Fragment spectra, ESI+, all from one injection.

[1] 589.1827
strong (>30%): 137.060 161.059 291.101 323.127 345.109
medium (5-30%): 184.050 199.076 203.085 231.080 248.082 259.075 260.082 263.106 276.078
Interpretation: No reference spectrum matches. Candidate ion formulas, none certain: C29H34O11P+ (score 0.20, explains 100%). RT = 7.1 min

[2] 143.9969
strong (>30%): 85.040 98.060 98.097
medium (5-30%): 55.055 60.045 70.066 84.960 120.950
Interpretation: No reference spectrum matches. No confident formula. RT = 7.8 min

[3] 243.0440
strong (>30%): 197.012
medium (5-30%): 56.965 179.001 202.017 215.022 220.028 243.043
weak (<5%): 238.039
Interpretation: Likely calcium adduct ion: CaC11H11N2O2+. (p = 0.79). RT = 7.1 min

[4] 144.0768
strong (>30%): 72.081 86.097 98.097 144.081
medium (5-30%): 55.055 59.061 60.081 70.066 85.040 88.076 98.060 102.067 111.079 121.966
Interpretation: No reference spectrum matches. No confident formula. Small ions: 98.060 C5H8NO+, 88.076 C4H10NO+, 85.040 C3H5N2O+, 72.081 C4H10N+, 70.066 C4H8N+, 60.081 C3H10N+, 59.061 C2H7N2+. RT = 11.4 min

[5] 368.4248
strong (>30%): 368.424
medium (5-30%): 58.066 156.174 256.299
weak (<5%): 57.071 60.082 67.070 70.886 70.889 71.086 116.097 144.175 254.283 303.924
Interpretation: Composition C25H54N+; not identified further. Likely class: Organonitrogen compounds. (p = 1.00). RT = 7.8 min.
Peak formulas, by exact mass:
- 368.424 precursor
- 156.174 C10H22N+
- 144.175 C9H22N+
- 71.086 C5H11+
- 60.082 C3H10N+
- 58.066 C3H8N+
- 57.071 C4H9+

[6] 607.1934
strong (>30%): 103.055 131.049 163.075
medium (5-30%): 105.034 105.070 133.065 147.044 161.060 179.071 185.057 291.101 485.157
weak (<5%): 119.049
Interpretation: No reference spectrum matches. Candidate ion formulas, none certain: C34H32NaO9+ (score 0.41, explains 100%). Small ions: 105.070 C8H9+, 103.055 C8H7+. RT = 6.5 min

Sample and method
Acquired on: Q Exactive Plus
Study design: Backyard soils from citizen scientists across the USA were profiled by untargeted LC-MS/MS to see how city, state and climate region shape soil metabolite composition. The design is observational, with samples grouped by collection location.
Setting: city: Ladera Ranch
Method: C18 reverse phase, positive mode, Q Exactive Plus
State: CA
Extract: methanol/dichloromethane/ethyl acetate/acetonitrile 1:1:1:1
Material: backyard soil
Project: Universtiy of Oklahoma USA soils 2019
Tags: soil, citizen science
Repository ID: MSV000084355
